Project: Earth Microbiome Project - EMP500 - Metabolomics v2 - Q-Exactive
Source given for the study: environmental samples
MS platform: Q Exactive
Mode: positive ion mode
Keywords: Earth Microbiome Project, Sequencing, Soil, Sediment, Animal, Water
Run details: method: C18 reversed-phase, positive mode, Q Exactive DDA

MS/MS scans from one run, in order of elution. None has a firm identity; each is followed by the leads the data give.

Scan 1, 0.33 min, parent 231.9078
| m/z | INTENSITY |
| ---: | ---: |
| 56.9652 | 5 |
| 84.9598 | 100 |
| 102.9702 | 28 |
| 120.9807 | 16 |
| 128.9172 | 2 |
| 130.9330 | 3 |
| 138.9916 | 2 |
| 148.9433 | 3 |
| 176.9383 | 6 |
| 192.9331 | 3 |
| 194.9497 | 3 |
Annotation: Best ion formula, uncertain: C3HCl3N3O3+. Some main peaks are unassigned, so the spectrum may be mixed.

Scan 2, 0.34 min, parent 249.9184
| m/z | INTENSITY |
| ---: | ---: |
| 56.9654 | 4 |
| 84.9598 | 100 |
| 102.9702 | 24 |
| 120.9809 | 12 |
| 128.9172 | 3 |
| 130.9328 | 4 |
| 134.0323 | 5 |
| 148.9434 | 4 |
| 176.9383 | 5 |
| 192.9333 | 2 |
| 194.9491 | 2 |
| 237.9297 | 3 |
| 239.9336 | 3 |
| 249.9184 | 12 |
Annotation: Best ion formula, uncertain: C3H3Cl3N3O4+. This ion alone may not settle the call.
Peak assignments: 249.9184 precursor | 120.9809 C2H2ClN2O2+ | 102.9702 C2ClN2O+ | 84.9598 CH3Cl2+

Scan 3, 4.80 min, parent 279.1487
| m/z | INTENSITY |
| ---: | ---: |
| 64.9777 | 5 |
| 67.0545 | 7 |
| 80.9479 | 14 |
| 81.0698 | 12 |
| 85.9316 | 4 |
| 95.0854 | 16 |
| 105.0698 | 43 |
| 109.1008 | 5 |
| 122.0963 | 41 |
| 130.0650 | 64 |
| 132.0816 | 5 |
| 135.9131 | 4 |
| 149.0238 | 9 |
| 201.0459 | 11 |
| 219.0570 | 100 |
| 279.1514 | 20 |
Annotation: C18H19N2O+; most likely C18H18N2O as [M+H]+. No structure assigned.
Ranked candidates for C18H18N2O [M+H]+: 2-(1H-indol-3-yl)-N-(2-phenylethyl)acetamide, O=C(Cc1c[nH]c2ccccc12)NCCc1ccccc1 (in silico), p=17% | not listed, p=83%
Peak assignments: 279.1514 precursor | 132.0816 C9H10N+ | 130.0650 C9H8N+ | 122.0963 C8H12N+ | 109.1008 C8H13+ | 105.0698 C8H9+ | 95.0854 C7H11+ | 81.0698 C6H9+ | 67.0545 C5H7+

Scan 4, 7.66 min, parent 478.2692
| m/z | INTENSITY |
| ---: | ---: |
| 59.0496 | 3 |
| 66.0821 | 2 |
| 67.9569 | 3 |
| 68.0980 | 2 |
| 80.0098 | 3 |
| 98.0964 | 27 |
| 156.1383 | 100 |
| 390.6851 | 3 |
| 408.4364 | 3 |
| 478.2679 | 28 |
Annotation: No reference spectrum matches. No formula scored well. Fragments with one fitting formula: 156.1383 C9H18NO+, 98.0964 C6H12N+.

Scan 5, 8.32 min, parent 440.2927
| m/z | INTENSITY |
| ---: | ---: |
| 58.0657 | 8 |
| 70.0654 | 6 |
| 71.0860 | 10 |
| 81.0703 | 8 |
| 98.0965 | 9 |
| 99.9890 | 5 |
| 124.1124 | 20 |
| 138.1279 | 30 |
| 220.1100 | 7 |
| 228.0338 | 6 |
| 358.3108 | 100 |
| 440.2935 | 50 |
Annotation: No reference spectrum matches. Formula candidates: C24H43NO4P+, score 0.72. The first would be C24H42NO4P as [M+H]+. Under C24H43NO4P+: fragments: 358.3108 C24H40NO+, 220.1100 C9H19NO3P+, 138.1279 C9H16N+, 124.1124 C8H14N+, 98.0965 C6H12N+, 81.0703 C6H9+, 71.0860 C5H11+, 70.0654 C4H8N+, 58.0657 C3H8N+.
